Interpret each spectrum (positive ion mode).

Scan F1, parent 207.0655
strong (>30%): 207.0659 [C11H11O4+ (precursor)] 175.0392 [C10H7O3+ loss of CH4O] 147.0443 [C9H7O2+ loss of C2H4O2] 123.1169 119.0493 [C8H7O+ loss of C3H4O3] 91.0545 [C7H7+] 85.0287 [C4H5O2+]
medium (5-30%): 189.1276 161.1325 151.0756 [C9H11O2+ loss of C2O2] 149.0963 147.1168 125.0600 [C7H9O2+ loss of C4H2O2] 123.0807 [C8H11O+ loss of C3O3] 121.1014 119.0859 [C9H11+ loss of C2O4] 109.1015 109.0649 [C7H9O+ loss of C4H2O3] 105.0699 [C8H9+] 81.0703
weak (<5%): 179.0707 [C10H11O3+ loss of CO] 157.0393 145.1014 95.0856
Interpretation: Likely Sinapic acid, COc1cc(C=CC(=O)O)cc(OC)c1O or a close isomer (C11H12O5, [M+H-H2O]+). Estimated probability 0.78. RT = 2.2 min.
Candidates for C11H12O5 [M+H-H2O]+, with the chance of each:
- 0.44 Sinapic acid, COc1cc(C=CC(=O)O)cc(OC)c1O
- 0.04 3-hydroxy-1-(4-hydroxy-3,5-dimethoxyphenyl)prop-2-en-1-one, COc1cc(C(=O)C=CO)cc(OC)c1O
- 0.52 not listed

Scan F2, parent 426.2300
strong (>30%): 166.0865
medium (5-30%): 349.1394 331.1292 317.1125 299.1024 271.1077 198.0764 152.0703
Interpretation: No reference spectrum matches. Candidate ion formulas, none certain: C25H32NO5+ 0.12. RT = 2.2 min

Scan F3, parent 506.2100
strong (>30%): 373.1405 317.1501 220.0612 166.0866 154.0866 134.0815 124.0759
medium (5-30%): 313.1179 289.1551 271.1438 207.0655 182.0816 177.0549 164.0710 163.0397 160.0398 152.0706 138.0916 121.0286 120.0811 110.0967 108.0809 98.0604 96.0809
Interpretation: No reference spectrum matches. No formula scored well. Low-mass fragments fit 154.0866 C8H12NO2+, 152.0706 C8H10NO2+, 138.0916 C8H12NO+, 134.0815 C5H12NO3+, 124.0759 C7H10NO+, 120.0811 C8H10N+, 110.0967 C7H12N+, 108.0809 C7H10N+, 98.0604 C5H8NO+, 96.0809 C6H10N+. RT = 2.3 min

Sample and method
Source: Cucumis melo (melon)
MS platform: Q Exactive
Material: leaves
Treatment: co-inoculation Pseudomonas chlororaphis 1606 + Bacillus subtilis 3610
Time: 5 days
Dataset: bacterized leaves
Tags: Leaves changes after bacterization
Repository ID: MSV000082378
